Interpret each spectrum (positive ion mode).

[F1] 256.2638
256.263 ... 100.0 C16H34NO+ (precursor) / 130.122 ... 8.5 C7H16NO+ / 115.968 ... 4.9 / 88.077 ... 10.0 C4H10NO+ / 74.061 ... 8.0 C3H8NO+
-> Tentatively N-nonylheptanamide, CCCCCCCCCNC(=O)CCCCCC (C16H33NO, [M+H]+). Likely class: Fatty Acyls. Estimated probability 0.51. Retention time: 7.9 min.
Possible structures for C16H33NO [M+H]+ (probability): 0.51 N-nonylheptanamide, CCCCCCCCCNC(=O)CCCCCC; 0.17 N-(7-methyloctyl)heptanamide, CCCCCCC(=O)NCCCCCCC(C)C; 0.05 Palmitamide, CCCCCCCCCCCCCCCC(N)=O; 0.27 not listed

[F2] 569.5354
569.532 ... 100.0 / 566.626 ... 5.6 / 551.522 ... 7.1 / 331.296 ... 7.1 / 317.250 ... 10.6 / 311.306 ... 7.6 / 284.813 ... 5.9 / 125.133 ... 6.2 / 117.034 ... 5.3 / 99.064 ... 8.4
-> Reads as inorganic or metal-containing ion. This scan alone may not settle the call. Estimated probability 0.66. Retention time: 8.4 min.

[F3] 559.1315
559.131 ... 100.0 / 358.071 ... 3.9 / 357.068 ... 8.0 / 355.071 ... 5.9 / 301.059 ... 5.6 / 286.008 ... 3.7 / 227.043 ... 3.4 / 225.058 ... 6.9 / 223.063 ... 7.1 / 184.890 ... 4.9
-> Reads as siloxane background ion. This scan alone may not settle the call. Estimated probability 0.93. Retention time: 8.5 min.

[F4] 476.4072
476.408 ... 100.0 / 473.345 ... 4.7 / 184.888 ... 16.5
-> Composition C28H55NNaO3+; not identified further. This ion alone may not settle the call. Retention time: 9.2 min.

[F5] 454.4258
436.417 ... 19.5 / 408.420 ... 25.2 C27H54NO+ (loss of CH2O2) / 271.319 ... 22.3 / 270.316 ... 100.0 C18H40N+ / 268.300 ... 22.5 C18H38N+ / 184.133 ... 41.8 C10H18NO2+ / 167.126 ... 9.3 / 166.123 ... 65.4 C10H16NO+ / 138.128 ... 64.9 C9H16N+ / 121.101 ... 14.3 C9H13+
-> [M+H]+ of C28H55NO3; a weak lead is 10-(octadecylamino)-10-oxodecanoic acid, CCCCCCCCCCCCCCCCCCNC(=O)CCCCCCCCC(=O)O or something close to it. Likely class: Fatty Acyls. Estimated probability 0.69. Retention time: 9.2 min.
Possible structures for C28H55NO3 [M+H]+ (probability): 0.69 10-(octadecylamino)-10-oxodecanoic acid, CCCCCCCCCCCCCCCCCCNC(=O)CCCCCCCCC(=O)O; 0.31 not listed

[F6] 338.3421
338.343 ... 61.5 C22H44NO+ (precursor) / 135.117 ... 81.9 C10H15+ / 125.097 ... 59.4 C8H13O+ / 121.100 ... 70.4 C9H13+ / 114.092 ... 56.4 C6H12NO+ / 107.086 ... 60.9 C8H11+ / 97.101 ... 71.5 C7H13+ / 95.085 ... 68.5 C7H11+ / 83.086 ... 100.0 C6H11+ / 81.070 ... 57.0 C6H9+
-> Likely formula C22H43NO ([M+H]+, ion C22H44NO+). Likely class: Fatty Acyls. Estimated probability 0.96. Retention time: 9.3 min.

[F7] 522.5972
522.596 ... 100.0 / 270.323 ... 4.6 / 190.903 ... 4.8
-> Composition C36H76N+; not identified further. This scan alone may not settle the call. Retention time: 9.4 min.

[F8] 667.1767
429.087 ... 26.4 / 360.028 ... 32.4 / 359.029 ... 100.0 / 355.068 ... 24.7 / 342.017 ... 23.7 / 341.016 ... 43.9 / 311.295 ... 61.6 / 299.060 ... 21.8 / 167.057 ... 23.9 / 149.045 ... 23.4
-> Low-mass fragments fit 167.057 C6H7N4O2+, 149.045 C5H9O5+. Formula: undetermined. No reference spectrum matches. Retention time: 9.5 min.

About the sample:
Sample origin: Acinonyx jubatus
Instrument: maXis
Material: feces
Method: C18 UHPLC, maXis Q-TOF, positive mode
Treatment: diet transition phase 2
Extract: 50% methanol
Study: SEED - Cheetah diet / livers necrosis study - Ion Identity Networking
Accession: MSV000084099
